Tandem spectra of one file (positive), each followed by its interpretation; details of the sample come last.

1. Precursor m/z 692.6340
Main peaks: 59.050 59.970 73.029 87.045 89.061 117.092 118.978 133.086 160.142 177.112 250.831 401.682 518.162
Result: Best ion formula, uncertain: C47H82NO2+. A better scan would help confirm this. Some main peaks are unassigned, so the spectrum may be mixed. Retention time: 1.8 min. CE 20.

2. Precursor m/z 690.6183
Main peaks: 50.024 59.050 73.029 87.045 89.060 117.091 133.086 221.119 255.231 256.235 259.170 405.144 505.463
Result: Best ion formula, uncertain: C47H80NO2+. (p = 0.64). Retention time: 1.8 min. CE 20.
Peaks:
259.170: C17H23O2+
255.231: C16H31O2+
117.091: C6H13O2+
87.045: C4H7O2+
73.029: C3H5O2+
59.050: C3H7O+

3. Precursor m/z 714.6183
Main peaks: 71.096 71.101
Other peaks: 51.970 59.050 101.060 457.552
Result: Best ion formula, uncertain: C47H81NNaO2+. Another ion of the same compound would help confirm this. Some main peaks are unassigned, so the spectrum may be mixed. Retention time: 1.8 min. CE 20.

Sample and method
Organism: Homo sapiens
Instrument: Thermo Q Exactive Plus Orbitrap
Run details: material: adipose tissue; clinical group: lean; depot location: Visceral
Study: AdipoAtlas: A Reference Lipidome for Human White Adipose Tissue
